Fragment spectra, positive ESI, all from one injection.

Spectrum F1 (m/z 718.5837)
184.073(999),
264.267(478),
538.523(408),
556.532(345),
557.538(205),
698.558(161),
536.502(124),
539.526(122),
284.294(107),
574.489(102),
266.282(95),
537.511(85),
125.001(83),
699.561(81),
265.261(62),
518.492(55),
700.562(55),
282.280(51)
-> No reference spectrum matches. Candidate ion formulas, none certain: C39H81N3O6P+, score 0.17. Losses from the precursor: C6H10O5 to 556.532. RT = 10.8 min

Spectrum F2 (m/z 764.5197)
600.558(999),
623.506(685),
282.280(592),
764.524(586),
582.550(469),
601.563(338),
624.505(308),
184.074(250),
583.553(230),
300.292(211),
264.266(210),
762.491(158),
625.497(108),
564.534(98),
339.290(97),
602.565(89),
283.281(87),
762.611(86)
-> Tentative composition C43H75NO8P+. A better scan would help confirm this. RT = 10.8 min

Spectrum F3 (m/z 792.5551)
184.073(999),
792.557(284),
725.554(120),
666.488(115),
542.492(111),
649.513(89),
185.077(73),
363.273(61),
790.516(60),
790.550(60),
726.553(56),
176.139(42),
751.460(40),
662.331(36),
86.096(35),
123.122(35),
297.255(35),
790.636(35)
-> Tentative composition C45H79NO8P+. Class: Glycerophospholipids. Estimated probability 0.75. RT = 11.0 min.
Peak formulas, by exact mass: 184.073 = C5H15NO4P+ | 542.492 = C36H64NO2+ | 792.557 = C45H79NO8P+ (precursor)

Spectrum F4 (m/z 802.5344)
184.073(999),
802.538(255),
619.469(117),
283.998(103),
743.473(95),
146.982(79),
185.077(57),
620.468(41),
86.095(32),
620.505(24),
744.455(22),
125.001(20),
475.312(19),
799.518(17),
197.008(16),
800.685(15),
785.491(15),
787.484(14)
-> Tentative composition C44H78NNaO8P+. Class: Glycerophospholipids. Estimated probability 0.87. RT = 11.1 min.
Peak formulas, by exact mass: 146.982 = C2H5NaO4P+ | 802.538 = C44H78NNaO8P+ (precursor)

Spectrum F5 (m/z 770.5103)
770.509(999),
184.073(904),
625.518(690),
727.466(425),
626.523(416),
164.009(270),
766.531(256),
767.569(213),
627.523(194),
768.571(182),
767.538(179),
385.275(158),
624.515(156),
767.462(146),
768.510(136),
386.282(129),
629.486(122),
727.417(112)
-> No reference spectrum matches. Formula: undetermined. RT = 11.1 min

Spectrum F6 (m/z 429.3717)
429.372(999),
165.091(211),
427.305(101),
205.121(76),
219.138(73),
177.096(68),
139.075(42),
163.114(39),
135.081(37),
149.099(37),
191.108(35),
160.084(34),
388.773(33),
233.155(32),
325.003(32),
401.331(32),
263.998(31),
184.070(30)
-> Composition C29H49O2+; not identified further. RT = 11.2 min

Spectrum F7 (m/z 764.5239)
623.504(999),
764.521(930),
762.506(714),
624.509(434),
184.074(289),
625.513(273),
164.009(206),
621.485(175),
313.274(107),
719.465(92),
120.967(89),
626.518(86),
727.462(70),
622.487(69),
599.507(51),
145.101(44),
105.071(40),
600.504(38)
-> Tentative composition C43H75NO8P+. Estimated probability 0.84. RT = 11.4 min.
Peak formulas, by exact mass: 145.101 = C11H13+ | 184.074 = C12H10NO+ | 313.274 = C19H37O3+ | 623.504 = C41H67O4+ | 625.513 = C41H69O4+ | 719.465 = C41H68O8P+ | 764.521 = C43H75NO8P+ (precursor)

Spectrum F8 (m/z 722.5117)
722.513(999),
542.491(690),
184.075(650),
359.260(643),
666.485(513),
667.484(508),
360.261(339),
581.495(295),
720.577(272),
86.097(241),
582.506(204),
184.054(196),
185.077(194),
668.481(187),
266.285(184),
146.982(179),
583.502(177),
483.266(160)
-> Tentative composition C41H73NO7P+. RT = 11.5 min

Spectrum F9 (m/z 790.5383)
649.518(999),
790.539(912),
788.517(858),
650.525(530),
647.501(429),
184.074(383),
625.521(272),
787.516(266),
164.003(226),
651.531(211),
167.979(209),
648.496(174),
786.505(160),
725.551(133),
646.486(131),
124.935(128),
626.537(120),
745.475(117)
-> Tentative composition C45H77NO8P+. Class: Glycerophospholipids. Estimated probability 0.75. RT = 11.5 min.
Peak formulas, by exact mass: 184.074 = C12H10NO+ | 649.518 = C43H69O4+ | 650.525 = C39H73NO4P+ | 651.531 = C43H71O4+ | 745.475 = C43H70O8P+ | 790.539 = C45H77NO8P+ (precursor)

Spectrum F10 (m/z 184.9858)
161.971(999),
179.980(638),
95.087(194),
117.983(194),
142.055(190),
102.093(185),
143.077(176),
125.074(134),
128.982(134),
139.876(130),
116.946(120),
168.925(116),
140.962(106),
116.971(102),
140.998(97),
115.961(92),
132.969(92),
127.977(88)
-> Reads as inorganic or metal-containing ion. A better scan would help confirm this. Estimated probability 0.75. RT = 11.7 min

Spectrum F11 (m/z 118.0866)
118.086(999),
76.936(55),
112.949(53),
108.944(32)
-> Tentative composition C5H12NO2+. RT = 11.9 min

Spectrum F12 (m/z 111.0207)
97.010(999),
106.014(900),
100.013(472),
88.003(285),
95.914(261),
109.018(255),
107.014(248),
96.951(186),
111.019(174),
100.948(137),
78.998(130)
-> Tentative composition C2H8O3P+. A better scan would help confirm this. Some main peaks are unassigned, so the spectrum may be mixed. RT = 12.0 min

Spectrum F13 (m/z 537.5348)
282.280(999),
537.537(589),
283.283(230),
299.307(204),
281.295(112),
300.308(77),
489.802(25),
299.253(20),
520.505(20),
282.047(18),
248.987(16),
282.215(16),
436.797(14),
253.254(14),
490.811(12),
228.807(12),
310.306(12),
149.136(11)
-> Tentative composition C34H69N2O2+. This spectrum alone may not be enough to confirm it. Estimated probability 0.78. RT = 12.0 min.
Peak formulas, by exact mass: 281.295 = C18H37N2+ | 282.280 = C18H36NO+ | 537.537 = C34H69N2O2+ (precursor)
Chance of each structure for C34H68N2O2 [M+H]+: N-[2-(hexadecanoylamino)ethyl]hexadecanamide, CCCCCCCCCCCCCCCC(=O)NCCNC(=O)CCCCCCCCCCCCCCC: 48% | none of these: 52%

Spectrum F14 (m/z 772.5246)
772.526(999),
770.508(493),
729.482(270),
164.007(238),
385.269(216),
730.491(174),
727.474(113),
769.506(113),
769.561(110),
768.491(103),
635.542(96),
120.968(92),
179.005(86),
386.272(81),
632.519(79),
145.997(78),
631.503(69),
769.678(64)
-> Tentative composition C43H76NNaO7P+. RT = 12.1 min

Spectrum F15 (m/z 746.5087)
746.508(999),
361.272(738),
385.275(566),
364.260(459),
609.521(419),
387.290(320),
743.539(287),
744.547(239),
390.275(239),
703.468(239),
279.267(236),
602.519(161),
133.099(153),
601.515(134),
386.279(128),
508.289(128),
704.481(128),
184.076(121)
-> Tentative composition C43H73NO7P+. Class: Glycerophospholipids. Estimated probability 0.78. RT = 12.3 min.
Peak formulas, by exact mass: 184.076 = C12H10NO+ | 279.267 = C19H35O+ | 361.272 = C23H37O3+ | 601.515 = C39H69O4+ | 609.521 = C41H69O3+ | 703.468 = C41H68O7P+ | 746.508 = C43H73NO7P+ (precursor)

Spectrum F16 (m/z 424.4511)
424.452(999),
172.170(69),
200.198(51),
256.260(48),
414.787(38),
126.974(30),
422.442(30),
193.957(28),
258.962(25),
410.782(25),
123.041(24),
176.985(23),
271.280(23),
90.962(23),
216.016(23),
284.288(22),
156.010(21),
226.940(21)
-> Tentative composition C28H58NO+. RT = 12.4 min

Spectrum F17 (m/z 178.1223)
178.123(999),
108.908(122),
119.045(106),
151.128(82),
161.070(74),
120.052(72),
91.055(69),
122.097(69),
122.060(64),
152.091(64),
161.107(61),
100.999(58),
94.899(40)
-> Ion C11H16NO+, likely [M+H]+ of C11H15NO; structure open. RT = 12.4 min

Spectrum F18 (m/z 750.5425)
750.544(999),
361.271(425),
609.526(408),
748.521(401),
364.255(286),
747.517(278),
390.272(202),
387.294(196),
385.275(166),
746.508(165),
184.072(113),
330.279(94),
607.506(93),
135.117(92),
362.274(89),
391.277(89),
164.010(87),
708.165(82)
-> Composition C43H77NO7P+; not identified further. RT = 12.8 min

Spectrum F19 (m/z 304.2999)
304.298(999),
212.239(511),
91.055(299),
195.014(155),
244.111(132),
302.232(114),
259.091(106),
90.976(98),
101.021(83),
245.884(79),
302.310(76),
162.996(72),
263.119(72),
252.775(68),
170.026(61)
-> Tentative composition C21H38N+. RT = 12.8 min

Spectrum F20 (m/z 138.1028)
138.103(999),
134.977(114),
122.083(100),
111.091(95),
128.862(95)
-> Ion C7H12N3+, likely [M+H]+ of C7H11N3; structure open. RT = 13.1 min

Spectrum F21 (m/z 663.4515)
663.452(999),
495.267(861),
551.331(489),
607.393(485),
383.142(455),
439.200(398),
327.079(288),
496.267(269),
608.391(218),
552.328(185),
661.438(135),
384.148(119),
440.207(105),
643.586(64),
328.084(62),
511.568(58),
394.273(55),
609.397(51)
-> Tentative composition C42H64O4P+. A better scan would help confirm this. RT = 13.3 min

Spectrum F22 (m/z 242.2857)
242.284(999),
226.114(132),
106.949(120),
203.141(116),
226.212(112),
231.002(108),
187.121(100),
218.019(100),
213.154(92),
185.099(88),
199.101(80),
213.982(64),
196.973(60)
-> Tentative composition C16H36N+. A better scan would help confirm this. RT = 13.4 min

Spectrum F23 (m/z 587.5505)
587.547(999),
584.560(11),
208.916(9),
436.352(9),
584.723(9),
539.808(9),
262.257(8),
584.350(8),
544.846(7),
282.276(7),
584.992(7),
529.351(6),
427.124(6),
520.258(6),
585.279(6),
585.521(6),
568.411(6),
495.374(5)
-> Tentative composition C36H72N2NaO2+. This ion alone may not settle the call. RT = 13.6 min

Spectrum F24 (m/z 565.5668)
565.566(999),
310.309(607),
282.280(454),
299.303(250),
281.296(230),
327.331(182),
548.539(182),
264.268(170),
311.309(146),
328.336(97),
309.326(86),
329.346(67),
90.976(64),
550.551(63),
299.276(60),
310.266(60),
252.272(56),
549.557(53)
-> Tentative composition C36H73N2O2+. RT = 13.6 min

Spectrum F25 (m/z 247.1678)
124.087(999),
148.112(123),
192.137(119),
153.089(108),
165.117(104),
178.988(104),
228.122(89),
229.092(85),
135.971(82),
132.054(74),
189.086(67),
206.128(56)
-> Tentative composition C12H19N6+. A better scan would help confirm this. Estimated probability 0.67. RT = 13.6 min.
Peak formulas, by exact mass: 124.087 = C6H10N3+ | 132.054 = C7H6N3+ | 189.086 = C8H9N6+ | 192.137 = C10H16N4+•

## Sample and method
Organism: Mus musculus
Acquired on: Bruker impact HD (Q-TOF)
Time: embryonic day 15.5
Study: Maternal and fetal metabolites during MIA (mosue) E15.5
